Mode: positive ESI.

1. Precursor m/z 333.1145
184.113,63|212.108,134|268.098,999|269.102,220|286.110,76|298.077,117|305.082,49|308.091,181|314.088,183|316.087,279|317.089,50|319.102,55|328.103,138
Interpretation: Reads as metal adduct ion. Retention 5.6 min.

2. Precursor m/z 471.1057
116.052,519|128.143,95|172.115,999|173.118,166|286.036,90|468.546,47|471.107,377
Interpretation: Likely aluminium adduct ion: AlC17H25O12Na+. Retention 10.1 min.

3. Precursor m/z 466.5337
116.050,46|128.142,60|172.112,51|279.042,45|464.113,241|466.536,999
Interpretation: Fragments with one fitting formula: 172.112 C12H14N+, 116.050 C8H6N+. Retention 8.7 min.

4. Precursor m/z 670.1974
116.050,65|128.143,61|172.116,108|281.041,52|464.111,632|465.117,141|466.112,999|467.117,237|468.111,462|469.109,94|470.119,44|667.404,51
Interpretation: Fragments with one fitting formula: 128.143 C8H18N+, 116.050 C8H6N+. Retention 9.3 min.

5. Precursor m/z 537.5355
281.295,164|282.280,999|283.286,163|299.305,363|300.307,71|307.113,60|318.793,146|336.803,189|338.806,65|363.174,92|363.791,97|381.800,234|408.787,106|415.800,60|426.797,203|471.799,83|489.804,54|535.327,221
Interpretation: [M+H]+ of C34H68N2O2; a weak lead is N-[2-(hexadecanoylamino)ethyl]hexadecanamide, CCCCCCCCCCCCCCCC(=O)NCCNC(=O)CCCCCCCCCCCCCCC or something close to it. Retention 10.5 min.
Peak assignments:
  299.305 = C18H39N2O+
  282.280 = C18H36NO+
  281.295 = C18H37N2+
Ranked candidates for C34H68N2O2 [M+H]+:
  N-[2-(hexadecanoylamino)ethyl]hexadecanamide, CCCCCCCCCCCCCCCC(=O)NCCNC(=O)CCCCCCCCCCCCCCC (0.65)
  something else (0.35)

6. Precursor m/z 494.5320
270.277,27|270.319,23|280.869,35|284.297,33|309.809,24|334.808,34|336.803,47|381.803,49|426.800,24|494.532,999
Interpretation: Reads as inorganic or metal-containing ion. Retention 10.3 min.

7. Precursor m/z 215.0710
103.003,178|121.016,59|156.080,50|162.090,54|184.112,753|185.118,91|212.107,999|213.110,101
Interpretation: No annotation. Retention 5.6 min.

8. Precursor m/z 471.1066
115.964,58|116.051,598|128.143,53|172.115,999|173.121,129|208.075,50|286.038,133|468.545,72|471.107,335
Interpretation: Likely aluminium adduct ion: AlC17H25O12Na+. Retention 11.7 min.

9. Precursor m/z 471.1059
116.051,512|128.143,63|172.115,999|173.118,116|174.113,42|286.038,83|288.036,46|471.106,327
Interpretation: Likely aluminium adduct ion: AlC17H25O12Na+. Retention 10.7 min.

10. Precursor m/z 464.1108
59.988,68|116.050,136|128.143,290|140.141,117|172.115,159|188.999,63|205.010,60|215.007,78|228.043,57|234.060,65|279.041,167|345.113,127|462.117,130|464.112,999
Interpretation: Fragments with one fitting formula: 128.143 C8H18N+, 116.050 C8H6N+. Retention 10.7 min.

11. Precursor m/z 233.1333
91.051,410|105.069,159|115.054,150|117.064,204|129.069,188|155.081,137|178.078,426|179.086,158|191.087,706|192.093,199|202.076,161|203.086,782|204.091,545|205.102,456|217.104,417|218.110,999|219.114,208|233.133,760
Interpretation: Best ion formula, uncertain: C18H17+. This spectrum alone may not be enough to confirm it. Retention 4.6 min.

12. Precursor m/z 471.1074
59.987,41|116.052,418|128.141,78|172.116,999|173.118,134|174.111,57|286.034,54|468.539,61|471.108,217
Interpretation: Likely aluminium adduct ion: AlC17H25O12Na+. Retention 9.1 min.

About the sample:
Species: Leptospira
Mass spectrometer: maXis
Run type: standard
Material: standard mix
Method: C18 LC-MS/MS positive mode, maXis
Project: Leptospira-media-test
Accession: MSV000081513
